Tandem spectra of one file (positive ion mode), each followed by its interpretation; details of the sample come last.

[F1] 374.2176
(97.065, 100) "C6H9O+";(123.081, 89);(109.101, 83) "C8H13+";(123.117, 81) "C9H15+";(95.086, 76) "C7H11+";(99.044, 71) "C5H7O2+";(109.065, 66) "C7H9O+";(113.060, 61) "C6H9O2+";(121.101, 57);(83.086, 54) "C6H11+"
Interpretation: C18H32NO7+; most likely C18H28O7 as [M+NH4]+. No structure assigned. Confidence 0.72. Observed at 4.7 min.

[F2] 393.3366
(195.123, 100);(89.060, 85);(123.117, 62) "C9H15+";(109.101, 59) "C8H13+";(149.024, 58);(133.086, 55);(95.086, 44) "C7H11+";(137.096, 37);(69.070, 28) "C5H9+";(83.086, 23) "C6H11+"
Interpretation: Best ion formula, uncertain: C25H45O3+. This ion alone may not settle the call. Confidence 0.73. Observed at 6.5 min.

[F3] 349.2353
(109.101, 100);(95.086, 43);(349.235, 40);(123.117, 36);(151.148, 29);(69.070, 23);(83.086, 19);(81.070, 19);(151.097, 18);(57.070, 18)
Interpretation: Fragments with one fitting formula: 151.148 C11H19+, 123.117 C9H15+, 109.101 C8H13+, 95.086 C7H11+, 83.086 C6H11+, 81.070 C6H9+, 69.070 C5H9+, 57.070 C4H9+. Tentative formulas, best first: C19H34NaO4+ 0.11. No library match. Observed at 6.3 min.

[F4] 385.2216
(123.081, 100);(97.065, 67) "C6H9O+";(99.044, 42) "C5H7O2+";(109.101, 39) "C8H13+";(113.060, 37) "C6H9O2+";(95.086, 36) "C7H11+";(121.101, 36);(74.097, 33);(137.096, 31);(101.060, 30) "C5H9O2+"
Interpretation: Best ion formula, uncertain: C20H33O7+. This ion alone may not settle the call. Confidence 0.75. Observed at 4.4 min.

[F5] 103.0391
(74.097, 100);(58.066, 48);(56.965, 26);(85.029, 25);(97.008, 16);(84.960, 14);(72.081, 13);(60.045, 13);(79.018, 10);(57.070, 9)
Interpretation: The ion is C4H7O3+. This scan alone may not settle the call. Observed at 0.6 min.

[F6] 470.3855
(109.101, 100) "C8H13+";(69.070, 61) "C5H9+";(95.086, 51) "C7H11+";(83.086, 48) "C6H11+";(123.117, 46) "C9H15+";(155.107, 32) "C9H15O2+";(57.070, 32) "C4H9+";(137.096, 26);(125.133, 25) "C9H17+";(151.148, 24) "C11H19+"
Interpretation: C27H52NO5+; most likely C27H48O5 as [M+NH4]+. No structure assigned. Confidence 0.81. Observed at 6.6 min.

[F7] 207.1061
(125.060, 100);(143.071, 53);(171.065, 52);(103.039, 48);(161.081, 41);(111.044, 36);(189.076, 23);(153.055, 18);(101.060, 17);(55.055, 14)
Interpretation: C8H16NO5+; most likely C8H12O5 as [M+NH4]+. No structure assigned. What was isolated is the M+1 isotope of that ion. Confidence 0.90. Observed at 1.0 min.

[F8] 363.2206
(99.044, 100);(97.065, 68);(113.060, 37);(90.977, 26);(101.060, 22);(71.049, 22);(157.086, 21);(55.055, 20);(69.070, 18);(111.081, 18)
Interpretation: C17H32NO7+; most likely C17H28O7 as [M+NH4]+. No structure assigned. What was isolated is the M+1 isotope of that ion. Confidence 0.74. Observed at 5.0 min.

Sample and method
Organism: Mus musculus
Instrument: Q Exactive
This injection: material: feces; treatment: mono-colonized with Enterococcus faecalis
Data set: Mono-Colonized GF Reporter Mice
Accession: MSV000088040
